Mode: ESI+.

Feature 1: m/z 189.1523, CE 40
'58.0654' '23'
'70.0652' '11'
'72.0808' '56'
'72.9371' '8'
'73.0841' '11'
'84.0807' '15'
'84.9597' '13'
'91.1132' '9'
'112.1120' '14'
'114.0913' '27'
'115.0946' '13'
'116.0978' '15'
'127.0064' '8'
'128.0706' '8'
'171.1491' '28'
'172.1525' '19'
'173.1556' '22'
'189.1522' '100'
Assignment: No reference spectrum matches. No confident formula. The spectrum may be mixed. Retention time: 121 s.

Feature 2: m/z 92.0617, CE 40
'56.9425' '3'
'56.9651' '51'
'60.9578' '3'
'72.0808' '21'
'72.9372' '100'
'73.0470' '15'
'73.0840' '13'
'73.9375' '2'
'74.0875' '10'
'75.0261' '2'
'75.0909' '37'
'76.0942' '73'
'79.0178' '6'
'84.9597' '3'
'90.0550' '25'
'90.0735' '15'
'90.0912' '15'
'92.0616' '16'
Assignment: Ion formula probably C3H8NO2+. What was isolated is the M+2 isotope of that ion. Retention time: 121 s.

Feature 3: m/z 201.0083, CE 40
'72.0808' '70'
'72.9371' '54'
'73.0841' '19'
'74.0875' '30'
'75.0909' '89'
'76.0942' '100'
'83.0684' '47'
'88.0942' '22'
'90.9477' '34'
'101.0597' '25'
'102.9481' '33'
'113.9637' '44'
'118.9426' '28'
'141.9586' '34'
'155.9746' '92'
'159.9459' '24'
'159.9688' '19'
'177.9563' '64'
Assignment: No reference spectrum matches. No confident formula. The spectrum may be mixed. Retention time: 121 s.

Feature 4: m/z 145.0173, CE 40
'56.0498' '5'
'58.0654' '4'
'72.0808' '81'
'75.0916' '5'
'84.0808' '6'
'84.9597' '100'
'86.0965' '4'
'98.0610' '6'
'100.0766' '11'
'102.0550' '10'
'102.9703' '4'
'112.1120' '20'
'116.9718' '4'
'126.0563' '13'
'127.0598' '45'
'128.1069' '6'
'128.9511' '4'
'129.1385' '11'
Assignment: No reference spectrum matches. No confident formula. Fragments with one fitting formula: 56.0498 C3H6N+. The spectrum may be mixed. Retention time: 121 s.

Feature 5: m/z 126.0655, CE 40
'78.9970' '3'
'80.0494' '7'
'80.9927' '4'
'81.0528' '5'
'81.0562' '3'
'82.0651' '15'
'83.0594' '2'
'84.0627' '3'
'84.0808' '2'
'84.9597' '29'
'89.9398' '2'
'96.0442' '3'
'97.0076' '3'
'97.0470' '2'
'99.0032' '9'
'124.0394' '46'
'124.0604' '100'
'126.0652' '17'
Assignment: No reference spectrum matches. No confident formula. Fragments with one fitting formula: 82.0651 C5H8N+, 80.0494 C5H6N+. The spectrum may be mixed. Retention time: 120 s.

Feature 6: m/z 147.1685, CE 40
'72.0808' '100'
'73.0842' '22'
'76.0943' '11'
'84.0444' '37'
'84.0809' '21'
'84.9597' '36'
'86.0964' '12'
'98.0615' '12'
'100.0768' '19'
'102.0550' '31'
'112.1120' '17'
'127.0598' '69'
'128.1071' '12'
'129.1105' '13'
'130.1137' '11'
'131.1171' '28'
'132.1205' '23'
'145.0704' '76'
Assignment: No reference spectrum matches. No confident formula. The spectrum may be mixed. Retention time: 119 s.

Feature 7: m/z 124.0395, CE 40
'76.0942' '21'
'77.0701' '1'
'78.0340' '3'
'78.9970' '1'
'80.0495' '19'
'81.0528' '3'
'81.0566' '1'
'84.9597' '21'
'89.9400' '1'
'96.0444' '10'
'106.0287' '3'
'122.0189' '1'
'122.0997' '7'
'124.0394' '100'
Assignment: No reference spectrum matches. No confident formula. Losses from the precursor: CO to 96.0444, CO2 to 80.0495. Fragments with one fitting formula: 96.0444 C5H6NO+, 80.0495 C5H6N+, 78.0340 C5H4N+. The spectrum may be mixed. Retention time: 121 s.

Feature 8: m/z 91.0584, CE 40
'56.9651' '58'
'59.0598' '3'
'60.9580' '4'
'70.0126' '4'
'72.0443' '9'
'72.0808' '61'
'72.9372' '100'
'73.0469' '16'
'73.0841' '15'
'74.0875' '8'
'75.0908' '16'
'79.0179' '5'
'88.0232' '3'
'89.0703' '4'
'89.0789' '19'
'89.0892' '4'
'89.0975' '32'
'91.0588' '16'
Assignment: Ion formula probably C3H8NO2+. What was isolated is the M+1 isotope of that ion. The spectrum may be mixed. Retention time: 121 s.

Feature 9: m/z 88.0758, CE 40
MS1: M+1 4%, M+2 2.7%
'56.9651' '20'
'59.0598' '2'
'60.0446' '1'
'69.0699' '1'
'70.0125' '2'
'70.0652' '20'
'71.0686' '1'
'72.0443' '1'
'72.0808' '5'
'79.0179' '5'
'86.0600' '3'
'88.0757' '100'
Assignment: Likely formula C4H9NO ([M+H]+, ion C4H10NO+). Retention time: 120 s.

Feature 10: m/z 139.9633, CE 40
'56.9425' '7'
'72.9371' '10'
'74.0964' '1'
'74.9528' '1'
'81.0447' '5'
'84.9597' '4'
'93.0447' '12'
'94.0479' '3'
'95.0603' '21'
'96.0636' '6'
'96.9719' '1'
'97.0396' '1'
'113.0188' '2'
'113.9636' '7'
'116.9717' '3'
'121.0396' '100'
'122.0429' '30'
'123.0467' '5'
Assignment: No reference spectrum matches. No confident formula. The spectrum may be mixed. Retention time: 120 s.

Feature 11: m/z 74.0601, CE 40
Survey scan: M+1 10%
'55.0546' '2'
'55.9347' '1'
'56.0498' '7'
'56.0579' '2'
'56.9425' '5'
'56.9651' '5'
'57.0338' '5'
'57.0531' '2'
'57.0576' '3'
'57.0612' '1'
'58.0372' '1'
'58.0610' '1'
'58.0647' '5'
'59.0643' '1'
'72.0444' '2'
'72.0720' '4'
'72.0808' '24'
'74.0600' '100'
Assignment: Likely formula C3H7NO ([M+H]+, ion C3H8NO+). Retention time: 120 s.

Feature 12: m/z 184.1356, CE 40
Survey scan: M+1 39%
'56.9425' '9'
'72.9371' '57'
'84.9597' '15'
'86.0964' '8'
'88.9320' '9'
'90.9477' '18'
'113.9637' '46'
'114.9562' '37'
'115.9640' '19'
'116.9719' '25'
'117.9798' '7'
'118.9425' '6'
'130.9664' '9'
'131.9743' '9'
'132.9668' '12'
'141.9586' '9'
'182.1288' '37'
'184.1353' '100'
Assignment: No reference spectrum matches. No confident formula. Retention time: 120 s.

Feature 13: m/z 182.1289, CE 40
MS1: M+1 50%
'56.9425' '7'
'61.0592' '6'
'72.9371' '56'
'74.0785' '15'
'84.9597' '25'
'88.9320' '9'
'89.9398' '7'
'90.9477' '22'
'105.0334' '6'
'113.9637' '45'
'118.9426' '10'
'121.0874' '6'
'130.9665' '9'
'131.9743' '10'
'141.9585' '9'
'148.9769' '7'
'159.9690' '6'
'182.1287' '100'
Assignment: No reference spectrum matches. No confident formula. Retention time: 120 s.

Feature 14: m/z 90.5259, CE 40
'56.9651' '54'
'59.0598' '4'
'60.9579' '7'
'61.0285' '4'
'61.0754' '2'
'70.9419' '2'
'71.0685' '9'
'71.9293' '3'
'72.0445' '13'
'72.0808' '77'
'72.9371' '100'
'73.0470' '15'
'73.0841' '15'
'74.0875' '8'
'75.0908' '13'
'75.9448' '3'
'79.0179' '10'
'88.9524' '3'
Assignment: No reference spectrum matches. No confident formula. The spectrum may be mixed. Retention time: 121 s.

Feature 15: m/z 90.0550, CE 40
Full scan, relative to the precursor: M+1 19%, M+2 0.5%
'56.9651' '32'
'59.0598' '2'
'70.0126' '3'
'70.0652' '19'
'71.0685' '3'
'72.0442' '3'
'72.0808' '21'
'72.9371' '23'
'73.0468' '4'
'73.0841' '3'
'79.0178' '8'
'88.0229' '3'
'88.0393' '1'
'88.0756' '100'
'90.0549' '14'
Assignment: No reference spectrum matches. No confident formula. Retention time: 121 s.

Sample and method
Source: Caenorhabditis elegans
Extract: Unfractionated
Method: positive mode
Treatment: heat shock
Dataset: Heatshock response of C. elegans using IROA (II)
